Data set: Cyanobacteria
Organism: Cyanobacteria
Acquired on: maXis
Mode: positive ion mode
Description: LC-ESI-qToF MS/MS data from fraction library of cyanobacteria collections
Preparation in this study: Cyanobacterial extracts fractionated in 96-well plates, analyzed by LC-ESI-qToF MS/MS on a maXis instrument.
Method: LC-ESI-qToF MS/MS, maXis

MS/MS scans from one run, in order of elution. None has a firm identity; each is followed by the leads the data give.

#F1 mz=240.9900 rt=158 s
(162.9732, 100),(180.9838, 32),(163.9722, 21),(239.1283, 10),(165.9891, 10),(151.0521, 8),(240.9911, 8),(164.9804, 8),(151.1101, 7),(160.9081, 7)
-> Reads as inorganic or metal-containing ion. A better scan would help confirm this. (p = 0.55)

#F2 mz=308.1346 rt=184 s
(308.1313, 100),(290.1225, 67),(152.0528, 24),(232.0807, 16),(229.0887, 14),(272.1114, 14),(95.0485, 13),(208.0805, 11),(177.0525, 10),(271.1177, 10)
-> [M+H]+ of C12H21NO8; best candidate, uncertain: CC(=O)NC1C(O)CC(O)(C(=O)O)CC1C(O)C(O)CO.

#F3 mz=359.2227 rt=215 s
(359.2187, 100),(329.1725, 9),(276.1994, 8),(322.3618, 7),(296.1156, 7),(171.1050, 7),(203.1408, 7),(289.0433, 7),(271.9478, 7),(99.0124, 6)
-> Ion formula probably C22H31O4+.

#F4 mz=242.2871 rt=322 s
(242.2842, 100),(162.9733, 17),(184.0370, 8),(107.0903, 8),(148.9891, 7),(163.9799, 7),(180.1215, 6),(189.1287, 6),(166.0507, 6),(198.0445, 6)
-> Ion formula probably C16H36N+. A better scan would help confirm this.

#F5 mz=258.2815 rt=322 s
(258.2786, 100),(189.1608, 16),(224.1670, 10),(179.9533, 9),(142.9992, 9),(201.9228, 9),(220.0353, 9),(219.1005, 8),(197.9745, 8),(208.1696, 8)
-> Ion formula probably C16H36NO+. A better scan would help confirm this.

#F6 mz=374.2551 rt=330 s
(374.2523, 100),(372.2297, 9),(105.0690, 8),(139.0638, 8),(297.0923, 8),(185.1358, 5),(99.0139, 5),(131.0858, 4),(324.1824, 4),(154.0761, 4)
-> Ion formula probably C23H36NOS+. A better scan would help confirm this.

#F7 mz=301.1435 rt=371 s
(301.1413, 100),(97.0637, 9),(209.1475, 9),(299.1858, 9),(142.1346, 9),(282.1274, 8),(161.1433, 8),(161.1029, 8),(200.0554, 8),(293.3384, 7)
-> Ion formula probably C16H22NaO4+. Another ion of the same compound would help confirm this.

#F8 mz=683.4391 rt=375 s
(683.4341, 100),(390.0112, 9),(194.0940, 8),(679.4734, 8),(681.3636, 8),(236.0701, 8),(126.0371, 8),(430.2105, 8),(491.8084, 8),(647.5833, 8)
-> Ion formula probably C35H64NaO11+. Another ion of the same compound would help confirm this.
